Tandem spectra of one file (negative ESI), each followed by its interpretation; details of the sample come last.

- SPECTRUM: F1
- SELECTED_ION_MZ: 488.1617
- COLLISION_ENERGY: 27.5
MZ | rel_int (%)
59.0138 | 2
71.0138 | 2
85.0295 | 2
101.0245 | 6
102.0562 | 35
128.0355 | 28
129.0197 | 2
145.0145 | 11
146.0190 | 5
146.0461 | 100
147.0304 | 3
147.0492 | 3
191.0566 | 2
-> Small ions: 146.0461 C5H8NO4-, 145.0145 C5H5O5-, 128.0355 C5H6NO3-, 102.0562 C4H8NO2-, 101.0245 C4H5O3-.

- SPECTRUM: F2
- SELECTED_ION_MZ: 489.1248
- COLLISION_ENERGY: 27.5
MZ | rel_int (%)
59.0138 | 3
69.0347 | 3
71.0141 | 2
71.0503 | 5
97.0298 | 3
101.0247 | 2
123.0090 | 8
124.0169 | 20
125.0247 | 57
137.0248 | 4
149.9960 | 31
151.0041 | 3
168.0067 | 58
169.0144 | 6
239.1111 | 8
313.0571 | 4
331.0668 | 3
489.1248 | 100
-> Ranked ion formulas (unconfirmed): C20H25O14- (score 0.88, explains 93%). If right, neutral C20H26O14, [M-H]-. Under C20H25O14-: fragments: 331.0668 C13H15O10-, 313.0571 C13H13O9-, 169.0144 C7H5O5-, 137.0248 C7H5O3-, 125.0247 C6H5O3-, 97.0298 C5H5O2-, 71.0503 C4H7O-, 69.0347 C4H5O-, 59.0138 C2H3O2-.

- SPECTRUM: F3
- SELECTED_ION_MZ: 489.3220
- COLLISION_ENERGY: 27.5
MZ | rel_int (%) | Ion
59.0139 | 4 | C2H3O2-
61.9883 | 5 | 
71.0503 | 4 | C4H7O-
177.1288 | 2 | C12H17O-
195.1387 | 3 | C12H19O2-
207.1751 | 4 | C14H23O-
223.1343 | 3 | C13H19O3-
237.1496 | 4 | C14H21O3-
239.1287 | 20 | C13H19O4-
253.2170 | 2 | C16H29O2-
281.1393 | 5 | C15H21O5-
425.3045 | 3 | 
427.3192 | 15 | 
445.3240 | 3 | 
459.3094 | 3 | 
471.3069 | 6 | 
477.3222 | 4 | 
489.3233 | 100 | C29H45O6- (precursor)
-> Ion formula probably C29H45O6-.

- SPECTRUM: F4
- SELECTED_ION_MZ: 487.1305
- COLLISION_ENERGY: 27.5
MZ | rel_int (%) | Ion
57.0344 | 3 | 
71.0139 | 3 | 
99.0088 | 2 | 
101.0246 | 43 | C4H5O3-
102.0562 | 19 | 
127.0518 | 4 | 
128.0356 | 17 | 
145.0145 | 100 | C5H5O5-
145.0621 | 26 | 
146.0461 | 55 | 
-> C17H27O16-; most likely C17H28O16 as [M-H]-. No structure assigned.

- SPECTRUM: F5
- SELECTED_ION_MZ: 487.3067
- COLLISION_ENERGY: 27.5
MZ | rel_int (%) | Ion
59.0139 | 1 | C2H3O2-
60.9930 | 1 | CHO3-
61.9881 | 1 | 
71.0503 | 6 | C4H7O-
119.0869 | 3 | C9H11-
257.1543 | 1 | C17H21O2-
291.1762 | 1 | 
307.2067 | 5 | C22H27O-
323.2372 | 1 | 
325.2171 | 2 | C22H29O2-
387.2173 | 2 | C23H31O5-
391.2643 | 3 | C27H35O2- (loss of C2H8O4)
407.2956 | 10 | C28H39O2- (loss of CH4O4)
408.2990 | 2 | 
425.3058 | 10 | C28H41O3- (loss of CH2O3)
426.3094 | 1 | 
471.2749 | 2 | C28H39O6- (loss of CH4)
487.3049 | 100 | C29H43O6- (precursor)
-> Ion formula probably C29H43O6-.

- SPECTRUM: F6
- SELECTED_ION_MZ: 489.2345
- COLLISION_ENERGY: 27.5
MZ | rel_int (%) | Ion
57.0344 | 5 | C3H5O-
59.0138 | 100 | C2H3O2-
61.9883 | 5 | 
71.0139 | 21 | C3H3O2-
73.0295 | 10 | C3H5O2-
85.0296 | 8 | C4H5O2-
99.0452 | 5 | C5H7O2-
101.0246 | 17 | C4H5O3-
113.0247 | 9 | C5H5O3-
161.0461 | 6 | C6H9O5-
165.1288 | 15 | C11H17O-
189.1289 | 6 | C13H17O-
207.1392 | 28 | C13H19O2-
209.1184 | 36 | C12H17O3-
237.0978 | 11 | C9H17O7-
251.1291 | 7 | C14H19O4-
471.2239 | 13 | C23H35O10- (loss of H2O)
489.2319 | 95 | C23H37O11- (precursor)
-> Ion formula probably C23H37O11-.

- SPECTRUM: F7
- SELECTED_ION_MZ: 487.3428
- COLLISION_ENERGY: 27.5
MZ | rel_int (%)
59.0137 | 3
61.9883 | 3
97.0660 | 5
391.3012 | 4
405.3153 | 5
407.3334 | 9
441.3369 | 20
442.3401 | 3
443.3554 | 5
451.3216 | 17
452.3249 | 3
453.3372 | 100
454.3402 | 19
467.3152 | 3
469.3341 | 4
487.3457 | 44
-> Composition C30H47O5-; not identified further.

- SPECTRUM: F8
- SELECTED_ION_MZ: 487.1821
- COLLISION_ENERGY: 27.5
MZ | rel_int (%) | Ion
59.0138 | 22 | C2H3O2-
71.0139 | 12 | C3H3O2-
85.0296 | 3 | C4H5O2-
89.0245 | 12 | C3H5O3-
101.0245 | 10 | C4H5O3-
113.0246 | 6 | C5H5O3-
119.0352 | 4 | C4H7O4-
123.0090 | 8 | 
124.0168 | 3 | C6H4O3-•
125.0246 | 18 | C6H5O3-
139.0040 | 3 | 
151.0040 | 4 | 
168.0066 | 8 | C7H4O5-•
169.0145 | 22 | C7H5O5-
211.0249 | 21 | C9H7O6-
271.0457 | 24 | C11H11O8-
335.1713 | 7 | C15H27O8-
487.1811 | 100 | C22H31O12- (precursor)
-> [M-H]- of C22H32O12; a weak lead is CCCCC(OC1OC(COC(=O)c2cc(O)c(O)c(O)c2)C(O)C(O)C1O)C(C)CC(=O)O or something close to it. Class: Fatty Acyls.
Possible structures for C22H32O12 [M-H]- (probability): CCCCC(OC1OC(COC(=O)c2cc(O)c(O)c(O)c2)C(O)C(O)C1O)C(C)CC(=O)O (0.41); none of these (0.59)

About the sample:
Organism listed for the study: Quercus aliena var. acutiserrata
Mass spectrometer: Q Exactive
Project: Reference metabolome of Quercus aliena var. acutiserrata, several tissues, redundant spectra removed
